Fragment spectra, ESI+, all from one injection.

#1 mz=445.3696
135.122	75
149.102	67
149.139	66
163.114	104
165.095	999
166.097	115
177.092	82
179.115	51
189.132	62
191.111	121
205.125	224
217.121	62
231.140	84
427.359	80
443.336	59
The ion is C29H49O3+. A better scan would help confirm this. Much of the strong signal is not assigned to this ion. Retention time: 501 s.

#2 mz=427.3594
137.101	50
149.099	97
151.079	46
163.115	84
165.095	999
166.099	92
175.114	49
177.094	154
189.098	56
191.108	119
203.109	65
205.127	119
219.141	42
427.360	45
The ion is C29H47O2+. A better scan would help confirm this. Much of the strong signal is not assigned to this ion. Retention time: 501 s.

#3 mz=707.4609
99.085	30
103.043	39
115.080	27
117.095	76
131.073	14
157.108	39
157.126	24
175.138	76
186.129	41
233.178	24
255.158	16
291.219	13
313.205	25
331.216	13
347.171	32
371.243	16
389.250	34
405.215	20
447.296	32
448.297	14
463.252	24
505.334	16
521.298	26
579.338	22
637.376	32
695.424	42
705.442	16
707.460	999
Ion formula probably C34H68NaO13+. A better scan would help confirm this. Retention time: 492 s.

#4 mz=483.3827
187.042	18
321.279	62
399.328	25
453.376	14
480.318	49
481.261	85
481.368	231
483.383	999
Ion formula probably C30H52NaO3+. A better scan would help confirm this. Retention time: 491 s.

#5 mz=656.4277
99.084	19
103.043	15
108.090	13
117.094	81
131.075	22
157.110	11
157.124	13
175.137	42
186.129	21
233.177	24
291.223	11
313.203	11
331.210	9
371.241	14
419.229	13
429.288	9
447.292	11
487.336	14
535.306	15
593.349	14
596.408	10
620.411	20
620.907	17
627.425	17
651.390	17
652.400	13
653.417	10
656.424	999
Mass differences fit C2H4O2 to 596.408. Retention time: 477 s.

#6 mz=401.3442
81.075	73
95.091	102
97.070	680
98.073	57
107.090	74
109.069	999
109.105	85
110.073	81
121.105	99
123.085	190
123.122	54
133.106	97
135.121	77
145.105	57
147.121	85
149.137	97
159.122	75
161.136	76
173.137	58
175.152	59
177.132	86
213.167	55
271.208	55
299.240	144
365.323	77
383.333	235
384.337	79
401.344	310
Peaks explained: 383.333 C27H43O+, 299.240 C21H31O+. C27H45O2+; most likely C27H44O2 as [M+H]+. No structure assigned. Much of the strong signal is not assigned to this ion. Retention time: 494 s.

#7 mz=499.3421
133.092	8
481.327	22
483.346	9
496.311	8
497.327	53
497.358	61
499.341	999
C29H48NaO5+; most likely C29H48O5 as [M+Na]+. No structure assigned. Retention time: 488 s.

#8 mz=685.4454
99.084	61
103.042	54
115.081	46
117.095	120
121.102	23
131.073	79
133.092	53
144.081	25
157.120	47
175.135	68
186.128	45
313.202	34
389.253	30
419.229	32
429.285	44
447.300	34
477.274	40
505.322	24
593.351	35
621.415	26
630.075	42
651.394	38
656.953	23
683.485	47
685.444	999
No confident match or formula. Retention time: 497 s.

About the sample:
Organism or sample type: Mus musculus
Mass spectrometer: impact
Preparation in this study: Frozen fecal pellets extracted with 50% methanol; reverse-phase C18 LC-MS on a Bruker maXis Impact QTOF, ESI positive mode.
Study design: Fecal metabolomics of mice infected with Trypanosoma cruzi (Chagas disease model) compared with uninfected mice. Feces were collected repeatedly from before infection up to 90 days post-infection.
Extract: 50% methanol
Infection phase: post
Method: LC-MS C18 positive ESI, maXis Impact
Treatment: uninfected control
Health: healthy
Material: feces
Time: day 7 post-infection
Latitude and longitude as deposited: 32.84 N, 117.26 W
